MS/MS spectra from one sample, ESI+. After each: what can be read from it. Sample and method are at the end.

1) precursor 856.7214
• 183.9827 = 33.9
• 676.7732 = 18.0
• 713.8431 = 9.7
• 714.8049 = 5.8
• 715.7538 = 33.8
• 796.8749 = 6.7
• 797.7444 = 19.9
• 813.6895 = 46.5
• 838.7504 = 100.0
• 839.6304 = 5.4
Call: Tentative composition C50H98NO9+. This scan alone may not settle the call. Much of the strong signal is not assigned to this ion. Elutes at 64.5 min.

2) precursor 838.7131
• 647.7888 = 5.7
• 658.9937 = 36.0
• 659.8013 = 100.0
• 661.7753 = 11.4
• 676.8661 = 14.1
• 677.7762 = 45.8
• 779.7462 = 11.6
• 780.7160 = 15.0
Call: Ion formula C50H96NO8+; adduct and structure open. This scan alone may not settle the call. Much of the strong signal is not assigned to this ion. Elutes at 64.6 min.

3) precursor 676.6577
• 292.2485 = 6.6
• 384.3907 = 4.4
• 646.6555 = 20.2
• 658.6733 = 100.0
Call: Reads as inorganic or metal-containing ion. Confidence 0.80. Elutes at 64.6 min.

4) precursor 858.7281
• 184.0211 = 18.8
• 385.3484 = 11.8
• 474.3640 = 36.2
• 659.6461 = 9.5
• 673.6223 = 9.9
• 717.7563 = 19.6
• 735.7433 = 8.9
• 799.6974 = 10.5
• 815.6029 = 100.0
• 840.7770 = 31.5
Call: Tentative composition C50H98NO9+. What was isolated is the M+2 isotope of that ion. Elutes at 64.6 min.

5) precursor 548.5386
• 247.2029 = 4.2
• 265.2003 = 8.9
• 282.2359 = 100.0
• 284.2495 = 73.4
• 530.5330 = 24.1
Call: Ion formula C36H70NO2+; adduct and structure open. This scan alone may not settle the call. Elutes at 64.7 min.

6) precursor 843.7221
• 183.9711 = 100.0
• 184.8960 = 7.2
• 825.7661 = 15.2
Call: Tentative composition C49H98N2O6P+. What was isolated is the M+2 isotope of that ion. Elutes at 64.7 min.

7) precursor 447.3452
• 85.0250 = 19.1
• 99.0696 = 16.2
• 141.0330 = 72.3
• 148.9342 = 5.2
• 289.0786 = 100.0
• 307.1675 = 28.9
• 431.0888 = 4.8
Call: Tentative composition C28H47O4+. This scan alone may not settle the call. Much of the strong signal is not assigned to this ion. Elutes at 64.8 min.

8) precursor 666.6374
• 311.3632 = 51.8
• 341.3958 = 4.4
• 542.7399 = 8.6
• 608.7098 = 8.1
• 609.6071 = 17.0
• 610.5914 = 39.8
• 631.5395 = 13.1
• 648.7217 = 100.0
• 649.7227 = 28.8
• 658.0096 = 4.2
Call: Tentative composition C42H84NO4+. Much of the strong signal is not assigned to this ion. Elutes at 64.8 min.

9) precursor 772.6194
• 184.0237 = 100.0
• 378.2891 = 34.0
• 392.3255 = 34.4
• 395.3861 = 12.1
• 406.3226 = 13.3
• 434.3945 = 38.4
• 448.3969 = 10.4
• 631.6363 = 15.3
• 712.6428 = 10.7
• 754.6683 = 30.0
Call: Tentative composition C44H87NO7P+. Elutes at 64.8 min.

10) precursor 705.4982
• 184.0732 = 14.1
• 327.0776 = 35.4 <C18H16O4P+>
• 453.2183 = 80.4 <C27H34O4P+>
• 579.3593 = 100.0 <C36H52O4P+>
• 705.4998 = 63.2 <C45H70O4P+ (precursor)>
Call: Tentative composition C45H70O4P+. This scan alone may not settle the call. Confidence 0.71. Elutes at 64.9 min.
Candidates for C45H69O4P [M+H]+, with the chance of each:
  tris(4-nonylphenyl) phosphate, CCCCCCCCCc1ccc(OP(=O)(Oc2ccc(CCCCCCCCC)cc2)Oc2ccc(CCCCCCCCC)cc2)cc1: 0.05
  tris(2-nonylphenyl) phosphate, CCCCCCCCCc1ccccc1OP(=O)(Oc1ccccc1CCCCCCCCC)Oc1ccccc1CCCCCCCCC: 0.05
  other: 0.90

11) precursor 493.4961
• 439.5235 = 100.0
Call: Tentative composition C33H65O2+. This scan alone may not settle the call. Much of the strong signal is not assigned to this ion. Elutes at 64.9 min.

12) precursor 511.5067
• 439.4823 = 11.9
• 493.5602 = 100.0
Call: Ion formula C33H67O3+; adduct and structure open. This scan alone may not settle the call. Much of the strong signal is not assigned to this ion. Elutes at 65.0 min.

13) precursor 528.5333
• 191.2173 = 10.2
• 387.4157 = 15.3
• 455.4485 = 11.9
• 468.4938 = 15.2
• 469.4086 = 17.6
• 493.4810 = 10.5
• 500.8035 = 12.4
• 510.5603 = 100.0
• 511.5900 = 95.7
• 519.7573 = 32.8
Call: Tentative composition C33H70NO3+. This scan alone may not settle the call. Elutes at 65.0 min.

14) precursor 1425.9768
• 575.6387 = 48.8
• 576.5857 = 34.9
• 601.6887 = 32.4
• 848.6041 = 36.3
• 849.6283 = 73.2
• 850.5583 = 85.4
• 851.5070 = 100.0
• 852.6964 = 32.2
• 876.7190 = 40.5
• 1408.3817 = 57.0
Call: Tentative composition C79H143O17P2+. This ion alone may not settle the call. Much of the strong signal is not assigned to this ion. Elutes at 65.1 min.

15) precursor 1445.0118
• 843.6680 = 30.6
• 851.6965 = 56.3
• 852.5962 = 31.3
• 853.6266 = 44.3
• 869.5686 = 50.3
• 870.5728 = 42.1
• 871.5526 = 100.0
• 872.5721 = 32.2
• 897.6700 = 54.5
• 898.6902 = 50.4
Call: Tentative composition C79H146NO17P2+. What was isolated is the M+2 isotope of that ion. Elutes at 65.1 min.

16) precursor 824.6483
• 146.9816 = 50.8 <C2H5NaO4P+>
• 184.0730 = 100.0
• 292.2995 = 17.5 <C20H38N+>
• 293.3028 = 15.5
• 294.3059 = 4.1
• 619.6011 = 35.7
• 641.5845 = 18.5
• 661.6093 = 4.4
• 765.5746 = 57.1 <C43H83NaO7P+>
• 824.6502 = 4.9 <C46H92NNaO7P+ (precursor)>
Call: Tentative composition C46H92NNaO7P+. Class: Glycerophospholipids. Confidence 0.74. Elutes at 65.1 min.

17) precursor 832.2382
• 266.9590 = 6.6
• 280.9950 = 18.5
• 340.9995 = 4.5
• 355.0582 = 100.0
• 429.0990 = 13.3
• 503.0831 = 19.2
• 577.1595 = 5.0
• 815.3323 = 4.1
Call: Reads as siloxane background ion. This scan alone may not settle the call. Confidence 0.93. Elutes at 65.2 min.

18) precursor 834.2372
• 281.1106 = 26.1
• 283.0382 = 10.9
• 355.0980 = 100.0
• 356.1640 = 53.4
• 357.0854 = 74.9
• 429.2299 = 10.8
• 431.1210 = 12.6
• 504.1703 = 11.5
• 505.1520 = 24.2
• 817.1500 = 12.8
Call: Reads as siloxane background ion. This scan alone may not settle the call. Confidence 0.93. Elutes at 65.2 min.

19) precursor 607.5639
• 95.0852 = 47.2 <C7H11+>
• 97.1008 = 24.0 <C7H13+>
• 109.1009 = 35.8 <C8H13+>
• 111.1166 = 14.2 <C8H15+>
• 123.1167 = 21.2 <C9H15+>
• 137.1324 = 10.9 <C10H17+>
• 151.1480 = 4.6 <C11H19+>
• 249.2574 = 5.2 <C18H33+>
• 267.2680 = 18.0 <C18H35O+>
• 607.5653 = 100.0 <C39H75O4+ (precursor)>
Call: Ion formula C39H75O4+; adduct and structure open. Class: Glycerolipids. Confidence 1.00. Elutes at 65.2 min.

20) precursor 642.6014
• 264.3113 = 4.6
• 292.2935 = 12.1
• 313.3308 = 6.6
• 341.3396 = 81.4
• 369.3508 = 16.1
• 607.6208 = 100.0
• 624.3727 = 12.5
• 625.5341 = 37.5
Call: Tentative composition C39H80NO5+. Elutes at 65.3 min.

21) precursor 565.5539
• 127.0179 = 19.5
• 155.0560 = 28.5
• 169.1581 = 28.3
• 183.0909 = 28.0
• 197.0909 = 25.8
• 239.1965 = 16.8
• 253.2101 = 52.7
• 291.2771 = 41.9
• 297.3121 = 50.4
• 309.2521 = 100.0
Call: Tentative composition C37H73O3+. This ion alone may not settle the call. Much of the strong signal is not assigned to this ion. Elutes at 65.3 min.

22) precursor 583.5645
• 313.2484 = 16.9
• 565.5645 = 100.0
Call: Tentative composition C37H75O4+. This scan alone may not settle the call. Much of the strong signal is not assigned to this ion. Elutes at 65.3 min.

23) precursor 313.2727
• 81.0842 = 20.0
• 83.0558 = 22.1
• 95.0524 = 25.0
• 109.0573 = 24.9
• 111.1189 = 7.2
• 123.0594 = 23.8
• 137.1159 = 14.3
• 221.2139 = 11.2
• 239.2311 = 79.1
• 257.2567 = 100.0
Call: Tentative composition C19H37O3+. This scan alone may not settle the call. Elutes at 65.3 min.

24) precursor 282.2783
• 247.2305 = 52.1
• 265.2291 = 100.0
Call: Tentative composition C18H36NO+. This scan alone may not settle the call. Much of the strong signal is not assigned to this ion. Elutes at 65.4 min.

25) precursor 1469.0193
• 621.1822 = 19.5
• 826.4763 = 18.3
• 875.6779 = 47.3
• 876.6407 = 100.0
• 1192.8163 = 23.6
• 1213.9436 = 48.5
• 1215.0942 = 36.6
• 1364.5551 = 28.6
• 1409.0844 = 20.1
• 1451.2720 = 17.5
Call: Tentative composition C81H148NO17P2+. Much of the strong signal is not assigned to this ion. Elutes at 65.4 min.

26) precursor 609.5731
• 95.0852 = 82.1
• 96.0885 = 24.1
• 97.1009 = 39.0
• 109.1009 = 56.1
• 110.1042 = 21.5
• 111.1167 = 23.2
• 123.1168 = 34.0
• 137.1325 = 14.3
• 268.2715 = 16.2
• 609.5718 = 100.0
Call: By mass alone: 137.1325 C10H17+, 123.1168 C9H15+, 111.1167 C8H15+, 109.1009 C8H13+, 97.1009 C7H13+, 95.0852 C7H11+. Elutes at 65.4 min.

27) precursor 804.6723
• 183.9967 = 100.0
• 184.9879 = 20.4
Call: Tentative composition C46H93NO7P+. What was isolated is the M+2 isotope of that ion. Elutes at 65.5 min.

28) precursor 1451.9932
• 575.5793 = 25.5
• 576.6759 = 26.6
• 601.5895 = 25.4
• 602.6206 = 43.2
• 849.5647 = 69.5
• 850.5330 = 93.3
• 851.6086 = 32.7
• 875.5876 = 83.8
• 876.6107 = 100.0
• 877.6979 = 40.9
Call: Tentative composition C81H145O17P2+. This ion alone may not settle the call. Much of the strong signal is not assigned to this ion. Elutes at 65.5 min.

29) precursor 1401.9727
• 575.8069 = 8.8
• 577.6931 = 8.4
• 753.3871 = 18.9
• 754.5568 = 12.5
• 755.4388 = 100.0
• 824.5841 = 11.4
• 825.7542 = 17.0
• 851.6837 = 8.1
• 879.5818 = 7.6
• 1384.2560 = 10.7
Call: Tentative composition C77H143O17P2+. This ion alone may not settle the call. Much of the strong signal is not assigned to this ion. Elutes at 65.5 min.

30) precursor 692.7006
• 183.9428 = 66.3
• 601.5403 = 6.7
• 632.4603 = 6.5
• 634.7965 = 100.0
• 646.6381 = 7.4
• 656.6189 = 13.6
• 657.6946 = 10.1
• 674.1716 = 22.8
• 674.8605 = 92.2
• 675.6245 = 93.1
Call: Reads as inorganic or metal-containing ion. Confidence 0.65. Elutes at 65.6 min.

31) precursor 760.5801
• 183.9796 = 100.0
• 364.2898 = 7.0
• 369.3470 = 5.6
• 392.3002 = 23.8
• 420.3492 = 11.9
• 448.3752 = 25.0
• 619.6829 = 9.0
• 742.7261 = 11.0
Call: Tentative composition C42H83NO8P+. This scan alone may not settle the call. Confidence 0.55. Elutes at 65.6 min.

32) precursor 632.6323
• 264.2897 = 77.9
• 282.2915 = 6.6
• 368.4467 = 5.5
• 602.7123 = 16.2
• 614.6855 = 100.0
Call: Ion formula C42H82NO2+; adduct and structure open. This scan alone may not settle the call. Much of the strong signal is not assigned to this ion. Elutes at 65.6 min.

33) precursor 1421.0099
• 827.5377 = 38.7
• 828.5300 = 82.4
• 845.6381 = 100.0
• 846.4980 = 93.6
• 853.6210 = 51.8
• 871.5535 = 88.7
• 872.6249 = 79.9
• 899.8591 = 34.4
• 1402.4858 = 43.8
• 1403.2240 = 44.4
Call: Tentative composition C77H146NO17P2+. What was isolated is the M+2 isotope of that ion. Elutes at 65.6 min.

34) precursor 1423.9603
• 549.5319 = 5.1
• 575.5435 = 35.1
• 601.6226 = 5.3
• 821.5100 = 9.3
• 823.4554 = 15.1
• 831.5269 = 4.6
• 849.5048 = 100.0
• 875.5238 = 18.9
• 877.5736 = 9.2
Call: Tentative composition C77H142NaO17P2+. This scan alone may not settle the call. Much of the strong signal is not assigned to this ion. Elutes at 65.7 min.

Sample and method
Sample origin: Homo sapiens
Acquired on: LTQ Orbitrap Velos
Sample: time: 3 hours; method: lipidomics, positive mode; material: Calu-3 2B4 cells; treatment: MERS-CoV delta4b mutant infection
Data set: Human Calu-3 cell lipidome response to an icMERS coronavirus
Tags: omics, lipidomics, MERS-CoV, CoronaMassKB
